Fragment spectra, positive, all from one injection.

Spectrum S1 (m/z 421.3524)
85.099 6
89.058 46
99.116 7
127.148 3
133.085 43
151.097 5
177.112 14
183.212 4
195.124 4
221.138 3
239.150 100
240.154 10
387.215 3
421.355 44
Likely formula C23H48O6 ([M+H]+, ion C23H49O6+). A better scan would help confirm this. Confidence 0.79. RT 6.6 min.
Peak assignments: 151.097 C6H15O4+ | 239.150 C10H23O6+ | 421.355 C23H49O6+ (precursor)
Ranked candidates for C23H48O6 [M+H]+: 30% 2-[2-[2-[2-(2-tridecoxyethoxy)ethoxy]ethoxy]ethoxy]ethanol, CCCCCCCCCCCCCOCCOCCOCCOCCOCCO | 6% CCCCCCCC(CCCCC)OCCOCCOCCOCCOCCO | 5% CCCCCCCCC(CCCC)OCCOCCOCCOCCOCCO | 3% CCCCCCCOCCOCCOCCOCCOCCOCCCCCC | 56% not listed

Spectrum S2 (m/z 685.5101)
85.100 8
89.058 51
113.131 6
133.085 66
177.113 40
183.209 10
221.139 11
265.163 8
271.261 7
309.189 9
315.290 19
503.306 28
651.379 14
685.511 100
Likely formula C35H72O12 ([M+H]+, ion C35H73O12+). Likely class: Organooxygen compounds. A better scan would help confirm this. Confidence 0.78. RT 6.5 min.
Peak assignments: 133.085 C6H13O3+ | 177.113 C8H17O4+ | 265.163 C12H25O6+ | 309.189 C14H29O7+ | 315.290 C19H39O3+ | 503.306 C22H47O12+ | 685.511 C35H73O12+ (precursor)
Ranked candidates for C35H72O12 [M+H]+: 23% CCCCCCCCCCCCCOCCOCCOCCOCCOCCOCCOCCOCCOCCOCCOCCO | 77% not listed

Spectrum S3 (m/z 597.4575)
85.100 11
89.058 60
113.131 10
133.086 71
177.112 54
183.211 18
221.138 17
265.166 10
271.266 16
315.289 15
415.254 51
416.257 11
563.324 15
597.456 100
Likely formula C31H64O10 ([M+H]+, ion C31H65O10+). Likely class: Organooxygen compounds. Confidence 0.84. RT 6.5 min.
Peak assignments: 113.131 C8H17+ | 133.086 C6H13O3+ | 177.112 C8H17O4+ | 183.211 C13H27+ | 221.138 C10H21O5+ | 315.289 C19H39O3+ | 415.254 C18H39O10+ | 597.456 C31H65O10+ (precursor)
Ranked candidates for C31H64O10 [M+H]+: 35% CCCCCCCCCCCCCOCCOCCOCCOCCOCCOCCOCCOCCOCCO | 4% CCCCCCCCCCC(C)COCCOCCOCCOCCOCCOCCOCCOCCOCCO | 4% CC(C)CCCCCCCCCCOCCOCCOCCOCCOCCOCCOCCOCCOCCO | 3% CCCCCCCC(CCCCC)OCCOCCOCCOCCOCCOCCOCCOCCOCCO | 54% not listed

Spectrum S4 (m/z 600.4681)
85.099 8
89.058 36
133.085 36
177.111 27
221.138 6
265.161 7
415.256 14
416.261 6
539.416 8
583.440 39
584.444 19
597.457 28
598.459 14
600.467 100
Tentative composition C30H66NO10+. A better scan would help confirm this. RT 6.4 min.

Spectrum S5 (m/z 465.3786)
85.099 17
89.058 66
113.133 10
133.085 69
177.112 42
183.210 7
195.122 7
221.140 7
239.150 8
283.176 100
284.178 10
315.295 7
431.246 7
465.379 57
Likely formula C25H52O7 ([M+H]+, ion C25H53O7+). RT 6.6 min.

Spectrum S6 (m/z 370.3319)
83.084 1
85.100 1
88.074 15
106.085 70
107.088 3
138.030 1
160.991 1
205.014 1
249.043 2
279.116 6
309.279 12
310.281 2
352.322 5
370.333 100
Ion formula C22H44NO3+; adduct and structure open. A better scan would help confirm this. RT 6.6 min.

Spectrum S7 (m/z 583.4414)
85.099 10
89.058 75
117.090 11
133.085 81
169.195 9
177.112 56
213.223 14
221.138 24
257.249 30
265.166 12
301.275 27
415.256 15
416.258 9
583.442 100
Tentatively Polidocanol, CCCCCCCCCCCCOCCOCCOCCOCCOCCOCCOCCOCCOCCO or a related isomer (C30H62O10, [M+H]+). Likely class: Organooxygen compounds. Confidence 0.58. RT 6.4 min.
Peak assignments: 133.085 C6H13O3+ | 169.195 C12H25+ | 177.112 C8H17O4+ | 221.138 C10H21O5+ | 257.249 C16H33O2+ | 583.442 C30H63O10+ (precursor)
Ranked candidates for C30H62O10 [M+H]+: 58% Polidocanol, CCCCCCCCCCCCOCCOCCOCCOCCOCCOCCOCCOCCOCCO | 42% not listed

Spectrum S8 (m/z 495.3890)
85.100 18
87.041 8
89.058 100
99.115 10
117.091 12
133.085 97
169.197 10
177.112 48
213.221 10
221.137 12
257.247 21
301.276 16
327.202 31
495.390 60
Tentative composition C26H55O8+. Another ion of the same compound would help confirm this. Confidence 0.88. RT 6.4 min.
Peak assignments: 117.091 C6H13O2+ | 133.085 C6H13O3+ | 177.112 C8H17O4+ | 213.221 C14H29O+ | 221.137 C10H21O5+ | 257.247 C16H33O2+ | 327.202 C14H31O8+ | 495.390 C26H55O8+ (precursor)

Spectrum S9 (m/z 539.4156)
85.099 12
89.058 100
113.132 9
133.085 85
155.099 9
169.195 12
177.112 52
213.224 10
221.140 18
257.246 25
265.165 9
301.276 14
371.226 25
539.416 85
Ion formula C28H59O9+; adduct and structure open. Likely class: Organooxygen compounds. Confidence 0.99. RT 6.4 min.
Peak assignments: 113.132 C8H17+ | 133.085 C6H13O3+ | 169.195 C12H25+ | 177.112 C8H17O4+ | 257.246 C16H33O2+ | 265.165 C12H25O6+ | 371.226 C16H35O9+ | 539.416 C28H59O9+ (precursor)

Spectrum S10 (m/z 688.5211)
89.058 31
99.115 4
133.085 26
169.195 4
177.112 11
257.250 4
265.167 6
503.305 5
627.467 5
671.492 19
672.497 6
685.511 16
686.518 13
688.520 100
Ion formula C34H74NO12+; adduct and structure open. RT 6.4 min.

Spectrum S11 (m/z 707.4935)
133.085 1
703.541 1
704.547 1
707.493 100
Tentative composition C35H72NaO12+. Another ion of the same compound would help confirm this. RT 6.6 min.

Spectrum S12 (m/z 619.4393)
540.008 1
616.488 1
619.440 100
Tentative composition C31H64NaO10+. Another ion of the same compound would help confirm this. RT 6.5 min.

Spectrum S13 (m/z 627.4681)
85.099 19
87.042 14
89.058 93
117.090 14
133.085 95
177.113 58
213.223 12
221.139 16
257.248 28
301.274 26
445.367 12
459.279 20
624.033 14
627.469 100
Tentatively CCCCCCCCCCCCOCCOCCOCCOCCOCCOCCOCCOCCOCCOCCO or a related isomer (C32H66O11, [M+H]+). Likely class: Organooxygen compounds. A better scan would help confirm this. Confidence 0.51. RT 6.4 min.
Peak assignments: 117.090 C6H13O2+ | 133.085 C6H13O3+ | 177.113 C8H17O4+ | 221.139 C10H21O5+ | 257.248 C16H33O2+ | 301.274 C18H37O3+ | 459.279 C20H43O11+ | 627.469 C32H67O11+ (precursor)
Ranked candidates for C32H66O11 [M+H]+: 34% CCCCCCCCCCCCOCCOCCOCCOCCOCCOCCOCCOCCOCCOCCO | 66% not listed

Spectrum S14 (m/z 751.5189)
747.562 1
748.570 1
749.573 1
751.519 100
Ion formula C37H76NaO13+; adduct and structure open. Another ion of the same compound would help confirm this. RT 6.5 min.

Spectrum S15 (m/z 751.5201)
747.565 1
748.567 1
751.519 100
Tentative composition C37H76NaO13+. Another ion of the same compound would help confirm this. RT 6.6 min.

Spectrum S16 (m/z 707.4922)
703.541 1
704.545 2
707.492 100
Tentative composition C46H69NaO2P+. A better scan would help confirm this. RT 6.5 min.

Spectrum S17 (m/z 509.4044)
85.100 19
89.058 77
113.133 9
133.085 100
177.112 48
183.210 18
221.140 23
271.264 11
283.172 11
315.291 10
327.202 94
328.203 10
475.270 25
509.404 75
Tentative composition C27H57O8+. A better scan would help confirm this. Confidence 0.78. RT 6.6 min.
Peak assignments: 113.133 C8H17+ | 183.210 C13H27+ | 271.264 C17H35O2+ | 315.291 C19H39O3+ | 327.202 C14H31O8+ | 509.404 C27H57O8+ (precursor)

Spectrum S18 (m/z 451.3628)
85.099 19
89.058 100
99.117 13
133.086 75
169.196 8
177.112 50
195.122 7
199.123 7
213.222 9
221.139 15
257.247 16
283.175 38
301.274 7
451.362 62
Likely formula C24H50O7 ([M+H]+, ion C24H51O7+). Likely class: Organooxygen compounds. Confidence 0.98. RT 6.4 min.
Peak assignments: 99.117 C7H15+ | 169.196 C12H25+ | 195.122 C8H19O5+ | 213.222 C14H29O+ | 257.247 C16H33O2+ | 283.175 C12H27O7+ | 301.274 C18H37O3+ | 451.362 C24H51O7+ (precursor)
Ranked candidates for C24H50O7 [M+H]+: 46% Hexaethylene glycol monododecyl ether, CCCCCCCCCCCCOCCOCCOCCOCCOCCOCCO | 54% not listed

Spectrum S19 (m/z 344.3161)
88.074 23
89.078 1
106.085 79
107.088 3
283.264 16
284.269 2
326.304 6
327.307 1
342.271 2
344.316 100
Ion formula C20H42NO3+; adduct and structure open. A better scan would help confirm this. Confidence 0.98. RT 6.5 min.
Peak assignments: 106.085 C4H12NO2+ | 283.264 C18H35O2+ | 326.304 C20H40NO2+ | 344.316 C20H42NO3+ (precursor)
Ranked candidates for C20H41NO3 [M+H]+: 18% N,N-bis(2-hydroxyethyl)hexadecanamide, CCCCCCCCCCCCCCCC(=O)N(CCO)CCO | 82% not listed

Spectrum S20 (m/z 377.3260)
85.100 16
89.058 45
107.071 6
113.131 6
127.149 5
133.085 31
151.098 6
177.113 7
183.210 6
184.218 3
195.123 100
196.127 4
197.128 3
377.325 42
Likely formula C21H44O5 ([M+H]+, ion C21H45O5+). A better scan would help confirm this. Confidence 0.76. RT 6.6 min.
Peak assignments: 107.071 C4H11O3+ | 113.131 C8H17+ | 127.149 C9H19+ | 183.210 C13H27+ | 195.123 C8H19O5+ | 377.325 C21H45O5+ (precursor)
Ranked candidates for C21H44O5 [M+H]+: 28% 2-[2-[2-(2-tridecoxyethoxy)ethoxy]ethoxy]ethanol, CCCCCCCCCCCCCOCCOCCOCCOCCO | 3% 1-[2-[2-[2-(2-pentoxyethoxy)ethoxy]ethoxy]ethoxy]octane, CCCCCCCCOCCOCCOCCOCCOCCCCC | 3% 1-[2-[2-[2-(2-hexoxyethoxy)ethoxy]ethoxy]ethoxy]heptane, CCCCCCCOCCOCCOCCOCCOCCCCCC | 66% not listed

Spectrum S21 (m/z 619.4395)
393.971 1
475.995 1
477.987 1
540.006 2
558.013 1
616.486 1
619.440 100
Ion formula C31H64NaO10+; adduct and structure open. Another ion of the same compound would help confirm this. RT 6.5 min.

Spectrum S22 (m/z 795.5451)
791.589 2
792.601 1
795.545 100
Tentative composition C39H80NaO14+. Another ion of the same compound would help confirm this. RT 6.5 min.

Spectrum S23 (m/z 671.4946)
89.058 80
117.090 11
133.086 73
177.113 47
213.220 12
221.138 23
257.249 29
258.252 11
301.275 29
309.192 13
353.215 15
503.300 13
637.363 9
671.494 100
Likely formula C34H70O12 ([M+H]+, ion C34H71O12+). A better scan would help confirm this. Confidence 0.76. RT 6.4 min.
Peak assignments: 117.090 C6H13O2+ | 133.086 C6H13O3+ | 177.113 C8H17O4+ | 221.138 C10H21O5+ | 301.275 C18H37O3+ | 353.215 C16H33O8+ | 671.494 C34H71O12+ (precursor)
Ranked candidates for C34H70O12 [M+H]+: 31% CCCCCCCCCCCCOCCOCCOCCOCCOCCOCCOCCOCCOCCOCCOCCO | 7% CCCCCCCOCCOCCOCCOCCOCCOCCOCCOCCOCCOCCOCCOCCCCC | 62% not listed

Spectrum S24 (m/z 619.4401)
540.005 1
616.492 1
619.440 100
Tentative composition C31H64NaO10+. Another ion of the same compound would help confirm this. RT 6.5 min.

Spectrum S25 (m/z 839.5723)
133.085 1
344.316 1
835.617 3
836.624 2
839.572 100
Tentative composition C41H84NaO15+. Another ion of the same compound would help confirm this. RT 6.5 min.

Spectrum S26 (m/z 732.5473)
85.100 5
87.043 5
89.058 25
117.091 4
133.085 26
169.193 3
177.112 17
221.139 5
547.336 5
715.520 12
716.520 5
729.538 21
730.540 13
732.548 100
Likely formula C36H74O13 ([M+NH4]+, ion C36H78NO13+). Likely class: Organooxygen compounds. Confidence 0.83. RT 6.4 min.
Peak assignments: 85.100 C6H13+ | 87.043 C4H7O2+ | 117.091 C6H13O2+ | 133.085 C6H13O3+ | 177.112 C8H17O4+ | 221.139 C10H21O5+ | 715.520 C36H75O13+ | 732.548 C36H78NO13+ (precursor)
Ranked candidates for C36H74O13 [M+NH4]+: 48% CCCCCCCCCCCCOCCOCCOCCOCCOCCOCCOCCOCCOCCOCCOCCOCCO | 4% CCCCCCOCCOCCOCCOCCOCCOCCOCCOCCOCCOCCOCCOCCOCCCCCC | 3% CCCCCCCOCCOCCOCCOCCOCCOCCOCCOCCOCCOCCOCCOCCOCCCCC | 45% not listed

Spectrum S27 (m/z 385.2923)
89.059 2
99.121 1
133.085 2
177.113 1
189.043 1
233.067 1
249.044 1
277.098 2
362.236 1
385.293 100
Likely 3,6,9,12-Tetraoxatetracosan-1-ol, CCCCCCCCCCCCOCCOCCOCCOCCO or a close isomer (C20H42O5, [M+Na]+). RT 6.5 min.

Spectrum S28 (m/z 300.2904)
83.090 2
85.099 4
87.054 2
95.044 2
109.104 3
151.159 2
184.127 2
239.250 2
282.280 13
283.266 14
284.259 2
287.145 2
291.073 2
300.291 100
Ion formula C18H38NO2+; adduct and structure open. RT 6.6 min.

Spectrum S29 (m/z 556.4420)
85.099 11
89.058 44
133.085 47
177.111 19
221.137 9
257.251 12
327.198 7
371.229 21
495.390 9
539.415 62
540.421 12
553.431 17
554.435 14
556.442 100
Ion formula C28H62NO9+; adduct and structure open. Another ion of the same compound would help confirm this. RT 6.4 min.
